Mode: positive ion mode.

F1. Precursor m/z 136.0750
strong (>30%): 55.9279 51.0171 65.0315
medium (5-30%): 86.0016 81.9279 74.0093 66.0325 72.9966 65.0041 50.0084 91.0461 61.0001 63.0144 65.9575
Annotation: Ion formula probably C8H10NO+. Much of the strong signal is not assigned to this ion. Eluted at 1.1 min.

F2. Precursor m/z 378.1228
strong (>30%): 190.0644 [C14H8N+] 332.1144 [C23H14N3+ (CH2O2 lost)] 331.1073 165.0680 [C13H9+]
medium (5-30%): 305.1073 [C22H13N2+ (C2H3NO2 lost)] 330.0968 163.0548 [C13H7+] 91.0519 189.0569 217.0759 [C15H9N2+] 304.0956 191.0664 210.0658 [C12H8N3O+] 216.0672
Annotation: Ion formula probably C24H16N3O2+. (p = 0.58). Eluted at 1.6 min.
Structure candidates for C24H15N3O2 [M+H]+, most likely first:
O=C(O)c1ccc2c3ccccc3c3[nH]c(-c4c[nH]c5ccccc45)nc3c2c1 (0.29)
none of these (0.71)

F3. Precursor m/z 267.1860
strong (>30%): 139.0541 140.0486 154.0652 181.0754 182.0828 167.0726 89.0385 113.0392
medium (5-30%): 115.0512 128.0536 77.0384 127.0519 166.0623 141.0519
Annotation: Probably not a sample metabolite as such: calcium adduct ion, CaC14H29NO+. (p = 0.55). Eluted at 1.7 min.

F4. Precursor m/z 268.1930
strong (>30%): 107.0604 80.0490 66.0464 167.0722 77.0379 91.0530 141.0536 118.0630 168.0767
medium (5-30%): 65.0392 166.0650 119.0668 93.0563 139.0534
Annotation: By mass alone: 65.0392 C5H5+. Eluted at 1.8 min.

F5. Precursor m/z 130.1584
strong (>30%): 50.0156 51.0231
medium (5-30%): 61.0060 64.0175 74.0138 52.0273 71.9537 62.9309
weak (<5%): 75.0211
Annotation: The ion is C8H20N+. Eluted at 1.0 min.

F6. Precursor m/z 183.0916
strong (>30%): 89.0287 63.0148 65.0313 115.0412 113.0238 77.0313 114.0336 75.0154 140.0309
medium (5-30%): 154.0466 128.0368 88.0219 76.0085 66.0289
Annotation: Ion formula probably C12H11N2+. A better scan would help confirm this. Much of the strong signal is not assigned to this ion. Eluted at 1.1 min.

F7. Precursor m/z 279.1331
strong (>30%): 131.0591 [C8H7N2+] 147.0909 [C9H11N2+ from *n1cnc2cc(C)c(C)cc21] 77.0382 [C6H5+ phenyl] 132.0677
medium (5-30%): 120.0795 [C8H10N+] 103.0535 [C8H7+] 145.0734 108.0689 140.0505 [C10H6N+] 79.0541 [C6H7+] 55.0164 [C3H3O+] 69.0337 [C4H5O+] 143.0579 93.0662 [C2H9N2O2+]
Annotation: Likely alpha-ribazole, Cc1cc2ncn(C3OC(CO)C(O)C3O)c2cc1C (C14H18N2O4, [M+H]+). (p = 0.73). Eluted at 0.9 min.
Structure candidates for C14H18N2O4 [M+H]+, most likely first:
alpha-ribazole, Cc1cc2ncn(C3OC(CO)C(O)C3O)c2cc1C (0.73)
2-(5,6-dimethylbenzimidazol-1-yl)oxane-3,4,5-triol, Cc1cc2ncn(C3OCC(O)C(O)C3O)c2cc1C (0.04)
none of these (0.23)

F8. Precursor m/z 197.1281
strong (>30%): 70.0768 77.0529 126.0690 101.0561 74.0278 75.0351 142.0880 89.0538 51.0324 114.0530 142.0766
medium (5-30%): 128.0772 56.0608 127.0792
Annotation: Ion formula probably C10H17N2O2+. A better scan would help confirm this. Much of the strong signal is not assigned to this ion. Eluted at 1.0 min.

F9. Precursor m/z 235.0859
strong (>30%): 205.0736 [C14H9N2+ (CH2O lost)] 151.0535 [C12H7+ (C3H4N2O lost)] 152.0581 178.0634 [C13H8N+ (C2H3NO lost)] 77.0390 [C6H5+] 177.0557 51.0220 [C4H3+] 179.0662 128.0508 206.0801 127.0517 126.0448
medium (5-30%): 140.0478 [C10H6N+ (C5H5NO lost)] 65.0408
Annotation: Likely formula C15H10N2O ([M+H]+, ion C15H11N2O+). (p = 0.78). Eluted at 1.4 min.

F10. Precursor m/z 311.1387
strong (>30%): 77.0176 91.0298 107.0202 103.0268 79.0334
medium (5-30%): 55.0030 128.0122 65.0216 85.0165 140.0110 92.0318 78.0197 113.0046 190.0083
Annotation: The ion is C18H19N2O3+. A better scan would help confirm this. Much of the strong signal is not assigned to this ion. Eluted at 1.2 min.

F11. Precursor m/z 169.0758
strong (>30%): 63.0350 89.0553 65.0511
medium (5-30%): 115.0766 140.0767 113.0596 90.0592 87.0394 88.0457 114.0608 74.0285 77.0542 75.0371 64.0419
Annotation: The ion is C11H9N2+. A better scan would help confirm this. Much of the strong signal is not assigned to this ion. Eluted at 1.0 min.

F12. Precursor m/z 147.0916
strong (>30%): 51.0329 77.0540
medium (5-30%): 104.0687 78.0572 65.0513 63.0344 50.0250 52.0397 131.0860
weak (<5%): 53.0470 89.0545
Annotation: The ion is C9H11N2+. A better scan would help confirm this. Much of the strong signal is not assigned to this ion. Eluted at 1.0 min.

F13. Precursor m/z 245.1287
strong (>30%): 70.0648 [C4H8N+]
medium (5-30%): 77.0385 [C6H5+] 91.0541 [C7H7+] 71.0678 103.0530 [C8H7+] 97.0389 [C4H5N2O+] 115.0522
Annotation: Tentatively cyclo(L-Phe-D-Pro), O=C1NC(Cc2ccccc2)C(=O)N2CCCC12 or a related isomer (C14H16N2O2, [M+H]+). (p = 0.70). Eluted at 1.2 min.
Structure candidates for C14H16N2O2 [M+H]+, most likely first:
cyclo(L-Phe-D-Pro), O=C1NC(Cc2ccccc2)C(=O)N2CCCC12 (0.70)
none of these (0.30)

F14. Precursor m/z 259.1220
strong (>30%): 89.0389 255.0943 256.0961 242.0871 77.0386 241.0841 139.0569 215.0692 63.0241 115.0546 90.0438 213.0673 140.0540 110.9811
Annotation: The ion is C18H15N2+. A better scan would help confirm this. Much of the strong signal is not assigned to this ion. Eluted at 1.6 min.

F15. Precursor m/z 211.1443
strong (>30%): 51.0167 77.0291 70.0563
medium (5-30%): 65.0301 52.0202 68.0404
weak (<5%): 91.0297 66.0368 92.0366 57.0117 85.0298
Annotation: Ion formula probably C11H19N2O2+. A better scan would help confirm this. Much of the strong signal is not assigned to this ion. Eluted at 1.1 min.

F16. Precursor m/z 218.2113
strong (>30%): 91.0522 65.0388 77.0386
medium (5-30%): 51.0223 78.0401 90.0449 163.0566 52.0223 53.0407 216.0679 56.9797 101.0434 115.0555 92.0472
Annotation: Ion formula probably C12H28NO2+. A better scan would help confirm this. Much of the strong signal is not assigned to this ion. Eluted at 1.4 min.

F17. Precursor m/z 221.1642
strong (>30%): 53.0384 [C4H5+] 80.0497 [C5H6N+] 51.0224 [C4H3+] 77.0380 [C6H5+] 81.0562
medium (5-30%): 91.0540 [C7H7+] 81.0445 [C4H5N2+] 55.0536 [C4H7+] 113.0375 [C9H5+] 54.0332 [C3H4N+] 145.0766 78.0332 [C5H4N+] 139.0562 67.0417
Annotation: Ion formula probably C13H21N2O+. (p = 0.58). Eluted at 1.7 min.

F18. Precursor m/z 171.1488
strong (>30%): 51.0230 [C4H3+]
medium (5-30%): 102.0443 55.0547 [C4H7+] 91.0532 [C7H7+ (C2H12N2O lost)] 74.0151 63.0216 [C5H3+] 75.0212 159.0169
Annotation: Likely formula C9H18N2O ([M+H]+, ion C9H19N2O+). (p = 0.75). Eluted at 1.5 min.

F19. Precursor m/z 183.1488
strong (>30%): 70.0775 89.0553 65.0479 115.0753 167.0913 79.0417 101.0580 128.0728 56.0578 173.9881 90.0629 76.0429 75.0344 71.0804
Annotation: Ion formula probably C10H19N2O+. A better scan would help confirm this. Much of the strong signal is not assigned to this ion. Eluted at 1.2 min.

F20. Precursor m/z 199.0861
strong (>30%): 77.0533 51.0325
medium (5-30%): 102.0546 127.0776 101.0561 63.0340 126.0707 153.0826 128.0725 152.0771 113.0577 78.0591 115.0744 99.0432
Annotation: The ion is C12H11N2O+. A better scan would help confirm this. Much of the strong signal is not assigned to this ion. Eluted at 1.0 min.

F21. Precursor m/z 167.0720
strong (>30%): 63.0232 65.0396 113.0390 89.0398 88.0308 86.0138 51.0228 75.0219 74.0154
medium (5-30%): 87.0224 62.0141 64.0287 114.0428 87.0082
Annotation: By mass alone: 113.0390 C9H5+, 87.0082 C3H3O3+, 65.0396 C5H5+, 63.0232 C5H3+. Tentative formulas, best first: C7H8FN4+ 0.13. Eluted at 1.7 min.

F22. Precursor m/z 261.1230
strong (>30%): 77.0385 [C6H5+] 70.0653 [C4H8N+] 107.0485 [C7H7O+]
medium (5-30%): 91.0531 [C7H7+] 51.0226 [C4H3+] 78.0430 68.0476 55.0173 [C3H3O+] 65.0371 [C5H5+] 84.0336
weak (<5%): 132.0628 109.0372 97.0342 131.0589 [C8H7N2+]
Annotation: Tentatively cyclo(tyrosyl-prolyl), O=C1NC(Cc2ccc(O)cc2)C(=O)N2CCCC12 or a related isomer (C14H16N2O3, [M+H]+). Likely class: Carboxylic acids and derivatives. (p = 0.70). Eluted at 0.9 min.
Structure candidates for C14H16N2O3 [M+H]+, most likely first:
cyclo(tyrosyl-prolyl), O=C1NC(Cc2ccc(O)cc2)C(=O)N2CCCC12 (0.70)
none of these (0.30)

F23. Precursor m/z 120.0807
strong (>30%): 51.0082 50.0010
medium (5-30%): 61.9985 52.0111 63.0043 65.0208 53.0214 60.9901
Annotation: The ion is C8H10N+. A better scan would help confirm this. Much of the strong signal is not assigned to this ion. Eluted at 1.7 min.

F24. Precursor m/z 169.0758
strong (>30%): 74.0143 63.0223 [C5H3+] 89.0387 [C7H5+ (C4H4N2 lost)] 75.0218 115.0518 65.0386 [C5H5+]
medium (5-30%): 140.0497 [C10H6N+ (CH3N lost)] 88.0307 102.0443 51.0237 [C4H3+] 115.0411 116.0472 113.0195 88.0174
Annotation: Tentatively Norharman, c1ccc2c(c1)[nH]c1cnccc12 (C11H8N2, [M+H]+). (p = 0.51). Eluted at 1.6 min.
Structure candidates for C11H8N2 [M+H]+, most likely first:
Norharman, c1ccc2c(c1)[nH]c1cnccc12 (0.51)
C1=Cc2c[nH]c3cccc(c23)C=N1 (0.04)
none of these (0.45)

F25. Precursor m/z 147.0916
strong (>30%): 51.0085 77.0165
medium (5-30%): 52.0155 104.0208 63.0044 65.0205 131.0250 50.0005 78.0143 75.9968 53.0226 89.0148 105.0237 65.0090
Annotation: Ion formula probably C9H11N2+. This ion alone may not settle the call. Much of the strong signal is not assigned to this ion. Eluted at 1.5 min.

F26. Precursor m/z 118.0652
strong (>30%): 51.0091 50.0022 [C3N+ (C5H8 lost)] 63.0053
medium (5-30%): 61.9991 52.0123 75.0016 73.9955 65.0208 58.0487
weak (<5%): 64.0076
Annotation: The ion is C8H8N+. A better scan would help confirm this. (p = 0.98). Eluted at 1.4 min.

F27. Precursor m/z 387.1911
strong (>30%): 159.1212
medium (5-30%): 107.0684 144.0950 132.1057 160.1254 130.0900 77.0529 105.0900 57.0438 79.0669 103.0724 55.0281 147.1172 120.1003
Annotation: By mass alone: 147.1172 C11H15+, 120.1003 C5H14NO2+, 107.0684 C4H11O3+, 105.0900 C5H13O2+, 57.0438 C2H5N2+, 55.0281 C2H3N2+. Eluted at 1.0 min.

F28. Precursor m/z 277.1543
strong (>30%): 77.0252 91.0382 [C3H7O3+] 79.0389 [C2H7O3+] 107.0307 65.0272
medium (5-30%): 55.0079 131.0376 53.0284 94.0111 92.0429 80.0424 168.0562 72.0300 69.9735
Annotation: Tentatively Cyclo(Tyr-Leu), CC(C)CC1NC(=O)C(Cc2ccc(O)cc2)NC1=O or a related isomer (C15H20N2O3, [M+H]+). A better scan would help confirm this. (p = 0.69). Eluted at 1.1 min.
Structure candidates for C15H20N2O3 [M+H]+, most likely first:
Cyclo(Tyr-Leu), CC(C)CC1NC(=O)C(Cc2ccc(O)cc2)NC1=O (0.69)
none of these (0.31)

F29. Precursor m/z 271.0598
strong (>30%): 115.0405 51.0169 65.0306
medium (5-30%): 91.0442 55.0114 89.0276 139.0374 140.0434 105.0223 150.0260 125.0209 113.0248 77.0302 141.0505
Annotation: The ion is C15H11O5+. A better scan would help confirm this. Much of the strong signal is not assigned to this ion. Eluted at 1.1 min.

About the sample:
Organism or sample type: Antarctic bacteria
Mass spectrometer: Agilent QTOF
Medium: IMA
Project: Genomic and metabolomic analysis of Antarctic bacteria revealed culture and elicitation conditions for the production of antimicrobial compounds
Keywords: Metabolome, Antarctic, Bacteria
